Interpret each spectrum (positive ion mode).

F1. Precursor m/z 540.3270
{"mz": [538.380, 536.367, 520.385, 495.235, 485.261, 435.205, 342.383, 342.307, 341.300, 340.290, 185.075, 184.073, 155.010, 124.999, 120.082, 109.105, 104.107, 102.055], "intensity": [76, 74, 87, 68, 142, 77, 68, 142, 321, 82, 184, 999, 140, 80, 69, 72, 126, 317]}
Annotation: Low-mass fragments fit 104.107 C5H14NO+, 102.055 C4H8NO2+. No formula scored well. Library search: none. It comes off at 4.1 min.

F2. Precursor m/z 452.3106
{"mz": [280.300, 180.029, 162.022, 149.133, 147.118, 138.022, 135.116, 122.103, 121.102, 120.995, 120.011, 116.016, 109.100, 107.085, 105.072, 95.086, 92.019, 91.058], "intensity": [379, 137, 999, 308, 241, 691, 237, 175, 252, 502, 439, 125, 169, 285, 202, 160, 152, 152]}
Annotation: Tentative composition C22H47NO6P+. This scan alone may not settle the call. It comes off at 4.1 min.
Peak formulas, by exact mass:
m/z 107.085 C8H11+
m/z 109.100 C8H13+
m/z 135.116 C10H15+
m/z 280.300 C19H38N+ loss of C3H9O6P

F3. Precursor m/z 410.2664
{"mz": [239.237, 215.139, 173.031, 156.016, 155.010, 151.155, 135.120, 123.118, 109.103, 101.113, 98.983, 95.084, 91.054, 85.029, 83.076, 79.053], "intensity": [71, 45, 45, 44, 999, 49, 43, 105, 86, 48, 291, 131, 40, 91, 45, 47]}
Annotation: Tentative composition C19H41NO6P+. This scan alone may not settle the call. It comes off at 4.1 min.
Peak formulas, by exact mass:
m/z 91.054 C7H7+
m/z 155.010 C3H8O5P+
m/z 239.237 C16H31O+ loss of C3H10NO5P

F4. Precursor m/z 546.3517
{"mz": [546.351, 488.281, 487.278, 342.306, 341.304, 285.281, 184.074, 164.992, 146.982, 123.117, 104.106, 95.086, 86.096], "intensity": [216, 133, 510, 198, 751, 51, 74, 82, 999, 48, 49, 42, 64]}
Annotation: Likely the lipid LPC 18:0 (C26H54NO7P, [M+Na]+). It comes off at 4.2 min.
Peak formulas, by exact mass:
m/z 86.096 C5H12N+
m/z 95.086 C7H11+
m/z 104.106 C5H14NO+
m/z 123.117 C9H15+
m/z 146.982 C2H5NaO4P+
m/z 164.992 C2H7NaO5P+
m/z 341.304 C21H41O3+
m/z 487.278 C23H45NaO7P+ loss of C3H9N
m/z 546.351 C26H54NNaO7P+ precursor

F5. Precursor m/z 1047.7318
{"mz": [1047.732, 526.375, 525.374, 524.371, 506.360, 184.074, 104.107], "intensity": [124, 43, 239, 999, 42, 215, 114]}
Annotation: Composition C52H109N2O14P2+; not identified further. Some main peaks are unassigned, so the spectrum may be mixed. It comes off at 4.3 min.

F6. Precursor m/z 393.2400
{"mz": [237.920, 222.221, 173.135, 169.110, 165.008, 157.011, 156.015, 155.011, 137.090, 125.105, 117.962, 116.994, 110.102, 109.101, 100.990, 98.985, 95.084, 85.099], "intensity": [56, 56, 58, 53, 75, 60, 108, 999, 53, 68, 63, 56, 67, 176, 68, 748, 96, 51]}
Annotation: C19H38O6P+; most likely C19H37O6P as [M+H]+. No structure assigned. This scan alone may not settle the call. It comes off at 4.1 min.
Peak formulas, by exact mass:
m/z 98.985 H4O4P+
m/z 109.101 C8H13+
m/z 155.011 C3H8O5P+
Candidates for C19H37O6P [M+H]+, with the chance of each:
CPA(16:0/0:0), CCCCCCCCCCCCCCCC(=O)OCC1COP(=O)(O)O1, p=0.30
something else, p=0.70

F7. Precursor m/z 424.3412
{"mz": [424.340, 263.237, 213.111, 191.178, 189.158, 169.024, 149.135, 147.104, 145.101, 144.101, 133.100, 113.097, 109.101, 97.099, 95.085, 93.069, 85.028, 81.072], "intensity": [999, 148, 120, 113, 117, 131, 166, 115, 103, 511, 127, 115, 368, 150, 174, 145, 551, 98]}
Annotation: Tentative composition C25H46NO4+. It comes off at 4.2 min.
Peak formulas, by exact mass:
m/z 85.028 C4H5O2+
m/z 93.069 C7H9+
m/z 95.085 C7H11+
m/z 109.101 C8H13+
m/z 113.097 C7H13O+
m/z 133.100 C10H13+
m/z 144.101 C7H14NO2+
m/z 147.104 C10H13N+•
m/z 191.178 C14H23+
m/z 213.111 C11H17O4+
m/z 263.237 C18H31O+ loss of C7H15NO3

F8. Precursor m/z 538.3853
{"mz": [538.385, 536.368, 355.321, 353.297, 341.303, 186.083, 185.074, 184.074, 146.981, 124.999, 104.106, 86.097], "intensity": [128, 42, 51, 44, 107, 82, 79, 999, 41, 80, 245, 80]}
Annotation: Likely the lipid LPC 19:0 (C27H56NO7P, [M+H]+). It comes off at 4.2 min.
Peak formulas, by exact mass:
m/z 86.097 C5H12N+
m/z 104.106 C5H14NO+
m/z 124.999 C2H6O4P+
m/z 184.074 C5H15NO4P+
m/z 341.303 C21H41O3+ loss of C6H16NO4P
m/z 355.321 C22H43O3+ loss of C5H14NO4P
m/z 538.385 C27H57NO7P+ precursor

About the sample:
Organism: Mus musculus
Acquired on: impact
Study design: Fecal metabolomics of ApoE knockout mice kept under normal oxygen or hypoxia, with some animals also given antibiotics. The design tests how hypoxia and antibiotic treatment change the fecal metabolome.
Material: feces
Genotype: ApoE knockout
Dataset: ApoE-Knockout Mice Hypoxia Antibiotics
Tags: Fecal, Mouse, Hypoxia
Accession: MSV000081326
